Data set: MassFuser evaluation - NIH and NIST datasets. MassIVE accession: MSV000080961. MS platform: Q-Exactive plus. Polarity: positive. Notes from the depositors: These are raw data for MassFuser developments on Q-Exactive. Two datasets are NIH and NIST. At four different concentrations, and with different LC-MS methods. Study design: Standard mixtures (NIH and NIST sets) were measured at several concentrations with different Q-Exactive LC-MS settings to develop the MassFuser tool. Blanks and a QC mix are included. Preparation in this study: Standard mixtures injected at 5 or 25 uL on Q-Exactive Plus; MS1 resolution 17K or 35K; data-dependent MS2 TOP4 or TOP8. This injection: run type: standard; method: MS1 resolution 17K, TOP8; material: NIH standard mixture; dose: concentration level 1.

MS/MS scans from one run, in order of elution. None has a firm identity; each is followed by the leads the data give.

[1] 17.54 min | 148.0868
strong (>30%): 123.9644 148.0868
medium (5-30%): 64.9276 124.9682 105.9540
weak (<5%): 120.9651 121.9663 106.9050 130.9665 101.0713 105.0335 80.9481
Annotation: Ion formula probably C8H10N3+. The call may need more than this one scan. Much of the strong signal is not assigned to this ion.

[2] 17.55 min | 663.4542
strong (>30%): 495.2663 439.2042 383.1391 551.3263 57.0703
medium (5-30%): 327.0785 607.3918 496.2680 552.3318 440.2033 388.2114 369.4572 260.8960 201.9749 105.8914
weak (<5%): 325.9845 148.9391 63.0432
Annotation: [M+H]+ of C42H63O4P, probably Tris(2,4-di-tert-butylphenyl)phosphate, CC(C)(C)c1ccc(OP(=O)(Oc2ccc(C(C)(C)C)cc2C(C)(C)C)Oc2ccc(C(C)(C)C)cc2C(C)(C)C)c(C(C)(C)C)c1. Likely class: Organic phosphoric acids and derivatives.
Peaks: 57.0703 C4H9+ from *C(C)(C)C; 327.0785 C18H16O4P+; 383.1391 C22H24O4P+; 439.2042 C26H32O4P+; 495.2663 C30H40O4P+ loss of C12H24; 551.3263 C34H48O4P+ loss of C8H16; 607.3918 C38H56O4P+ loss of C4H8
Chance of each structure for C42H63O4P [M+H]+: Tris(2,4-di-tert-butylphenyl)phosphate, CC(C)(C)c1ccc(OP(=O)(Oc2ccc(C(C)(C)C)cc2C(C)(C)C)Oc2ccc(C(C)(C)C)cc2C(C)(C)C)c(C(C)(C)C)c1 (80%); not listed (20%)

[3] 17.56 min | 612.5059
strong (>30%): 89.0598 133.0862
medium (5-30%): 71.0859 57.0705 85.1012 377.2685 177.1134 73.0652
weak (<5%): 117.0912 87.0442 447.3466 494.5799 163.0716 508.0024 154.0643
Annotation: [M+NH4]+ of C32H66O9; a weak lead is CCCCCCCCCCCCCCCCOCCOCCOCCOCCOCCOCCOCCOCCO or something close to it. Likely class: Organooxygen compounds.
Peaks: 57.0705 C4H9+; 71.0859 C5H11+; 73.0652 C4H9O+; 85.1012 C6H13+; 117.0912 C6H13O2+
Chance of each structure for C32H66O9 [M+NH4]+: CCCCCCCCCCCCCCCCOCCOCCOCCOCCOCCOCCOCCOCCO (69%); not listed (31%)

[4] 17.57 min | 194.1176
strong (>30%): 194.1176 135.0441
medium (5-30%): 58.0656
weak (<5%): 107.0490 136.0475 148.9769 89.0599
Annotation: [M]+ of C11H16NO2; best candidate, uncertain: (4-carboxyphenyl)methyl-trimethylazanium, C[N+](C)(C)Cc1ccc(C(=O)O)cc1.
Peaks: 58.0656 C3H8N+ loss of C8H8O2; 107.0490 C7H7O+ loss of C4H9NO; 135.0441 C8H7O2+ loss of C3H9N; 194.1176 C11H16NO2+ (precursor)
Chance of each structure for C11H16NO2 [M]+: (4-carboxyphenyl)methyl-trimethylazanium, C[N+](C)(C)Cc1ccc(C(=O)O)cc1 (58%); (3-carboxyphenyl)methyl-trimethylazanium, C[N+](C)(C)Cc1cccc(C(=O)O)c1 (6%); not listed (36%)

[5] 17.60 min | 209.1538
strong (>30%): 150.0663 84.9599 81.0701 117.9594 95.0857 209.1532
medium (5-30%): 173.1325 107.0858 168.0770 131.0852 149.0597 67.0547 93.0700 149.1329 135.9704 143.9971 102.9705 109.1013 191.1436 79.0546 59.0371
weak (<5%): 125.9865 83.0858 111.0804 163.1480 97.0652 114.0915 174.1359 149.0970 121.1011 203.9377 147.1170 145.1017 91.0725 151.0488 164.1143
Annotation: The ion is C13H21O2+.

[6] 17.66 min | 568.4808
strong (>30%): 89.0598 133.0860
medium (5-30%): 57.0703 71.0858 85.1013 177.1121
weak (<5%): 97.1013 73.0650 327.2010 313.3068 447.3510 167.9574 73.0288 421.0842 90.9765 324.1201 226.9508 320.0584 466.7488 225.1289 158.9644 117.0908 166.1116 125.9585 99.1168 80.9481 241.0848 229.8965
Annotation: [M+NH4]+ of C30H62O8; a weak lead is CCCCCCCCCCCCCCCCOCCOCCOCCOCCOCCOCCOCCO or something close to it. Likely class: Organooxygen compounds.
Peaks: 57.0703 C4H9+; 71.0858 C5H11+; 73.0650 C4H9O+; 85.1013 C6H13+; 97.1013 C7H13+; 327.2010 C14H31O8+
Chance of each structure for C30H62O8 [M+NH4]+: CCCCCCCCCCCCCCCCOCCOCCOCCOCCOCCOCCOCCO (64%); not listed (36%)

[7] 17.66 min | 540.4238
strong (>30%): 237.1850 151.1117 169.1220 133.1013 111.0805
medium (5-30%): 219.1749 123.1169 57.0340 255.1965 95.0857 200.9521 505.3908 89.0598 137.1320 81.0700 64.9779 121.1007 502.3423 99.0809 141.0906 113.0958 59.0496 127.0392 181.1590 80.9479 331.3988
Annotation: By mass alone: 151.1117 C10H15O+, 137.1320 C10H17+, 133.1013 C10H13+, 127.0392 C6H7O3+, 123.1169 C9H15+, 121.1007 C9H13+, 111.0805 C7H11O+, 99.0809 C6H11O+, 95.0857 C7H11+, 89.0598 C4H9O2+, 81.0700 C6H9+, 59.0496 C3H7O+, 57.0340 C3H5O+. Candidate ion formulas, none certain: C31H58NO6+ (90% of fragment height). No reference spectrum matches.

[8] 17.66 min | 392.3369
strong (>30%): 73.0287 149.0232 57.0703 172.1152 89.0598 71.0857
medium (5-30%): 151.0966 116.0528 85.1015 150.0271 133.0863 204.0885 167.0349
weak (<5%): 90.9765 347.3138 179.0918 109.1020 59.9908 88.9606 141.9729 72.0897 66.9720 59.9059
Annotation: Ion C21H46NO5+, likely [M+NH4]+ of C21H42O5; structure open.
Peaks: 57.0703 C4H9+; 71.0857 C5H11+; 73.0287 C3H5O2+; 85.1015 C6H13+; 151.0966 C6H15O4+
Chance of each structure for C21H42O5 [M+NH4]+: CCCCCCCCCCCCCCOCCOCCOCCOC=O (in silico) (17%); not listed (83%)

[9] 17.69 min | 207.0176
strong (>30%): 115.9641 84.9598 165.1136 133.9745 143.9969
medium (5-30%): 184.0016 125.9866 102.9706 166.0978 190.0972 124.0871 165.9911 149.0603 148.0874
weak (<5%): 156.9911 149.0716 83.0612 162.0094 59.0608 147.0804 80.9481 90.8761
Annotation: Reads as inorganic or metal-containing ion. A better scan would help confirm this.

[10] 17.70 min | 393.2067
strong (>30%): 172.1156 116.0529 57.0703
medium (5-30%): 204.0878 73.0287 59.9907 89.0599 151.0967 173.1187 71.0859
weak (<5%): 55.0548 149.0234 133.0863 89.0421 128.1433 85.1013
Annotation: Ion C18H37N2OS3+, likely [M+H]+ of C18H36N2OS3; structure open.
Peaks: 55.0548 C4H7+; 57.0703 C4H9+; 59.9907 CH2NS+; 71.0859 C5H11+; 116.0529 C5H10NS+; 172.1156 C9H18NS+; 204.0878 C9H18NS2+ loss of C9H19NOS
Chance of each structure for C18H36N2OS3 [M+H]+: CCCCN(CCCC)C(=O)SSC(=S)N(CCCC)CCCC (in silico) (16%); CCCCN(CCCC)C(=S)S(=O)C(=S)N(CCCC)CCCC (in silico) (3%); not listed (81%)

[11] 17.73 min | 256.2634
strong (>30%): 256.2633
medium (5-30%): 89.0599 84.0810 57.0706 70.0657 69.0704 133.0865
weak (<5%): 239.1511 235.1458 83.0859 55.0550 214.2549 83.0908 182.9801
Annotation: Ion formula probably C16H34NO+.

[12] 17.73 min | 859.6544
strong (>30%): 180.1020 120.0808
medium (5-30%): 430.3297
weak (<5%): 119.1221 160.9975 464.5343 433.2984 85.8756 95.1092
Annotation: Tentatively the lipid FA 18:1 amide of phenylalanine (C27H43NO3, [2M+H]+). Another ion of the same compound would help confirm this.
Peaks: 120.0808 C8H10N+; 180.1020 C10H14NO2+

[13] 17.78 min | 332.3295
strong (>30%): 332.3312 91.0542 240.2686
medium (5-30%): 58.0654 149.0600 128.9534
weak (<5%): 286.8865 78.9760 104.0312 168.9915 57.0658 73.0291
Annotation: Likely Benzyl-dimethyl-tetradecylammonium, CCCCCCCCCCCCCC[N+](C)(C)Cc1ccccc1 or a close isomer (C23H42N, [M]+). Likely class: Benzene and substituted derivatives. A better scan would help confirm this.
Peaks: 58.0654 C3H8N+; 91.0542 C7H7+; 240.2686 C16H34N+ loss of C7H8; 332.3312 C23H42N+ (precursor)
Chance of each structure for C23H42N [M]+: Benzyl-dimethyl-tetradecylammonium, CCCCCCCCCCCCCC[N+](C)(C)Cc1ccccc1 (77%); not listed (23%)

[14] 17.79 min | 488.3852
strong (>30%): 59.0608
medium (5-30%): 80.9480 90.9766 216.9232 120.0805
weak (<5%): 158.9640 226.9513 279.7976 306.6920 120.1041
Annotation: By mass alone: 120.0805 C8H10N+, 59.0608 C2H7N2+. Formula: undetermined. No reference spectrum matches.

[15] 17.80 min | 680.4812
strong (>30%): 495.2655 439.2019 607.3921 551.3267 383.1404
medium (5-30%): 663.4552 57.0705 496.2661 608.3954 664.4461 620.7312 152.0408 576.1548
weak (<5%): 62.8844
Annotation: [M+NH4]+ of C42H63O4P, probably Tris(2,4-di-tert-butylphenyl)phosphate, CC(C)(C)c1ccc(OP(=O)(Oc2ccc(C(C)(C)C)cc2C(C)(C)C)Oc2ccc(C(C)(C)C)cc2C(C)(C)C)c(C(C)(C)C)c1. Likely class: Organic phosphoric acids and derivatives.
Peaks: 57.0705 C4H9+ from *C(C)(C)C; 383.1404 C22H24O4P+; 439.2019 C26H32O4P+; 495.2655 C30H40O4P+ loss of C12H27N; 551.3267 C34H48O4P+ loss of C8H19N; 607.3921 C38H56O4P+ loss of C4H11N; 663.4552 C42H64O4P+ loss of NH3; 664.4461 C41H63NO4P+ loss of CH4
Chance of each structure for C42H63O4P [M+NH4]+: Tris(2,4-di-tert-butylphenyl)phosphate, CC(C)(C)c1ccc(OP(=O)(Oc2ccc(C(C)(C)C)cc2C(C)(C)C)Oc2ccc(C(C)(C)C)cc2C(C)(C)C)c(C(C)(C)C)c1 (85%); not listed (15%)
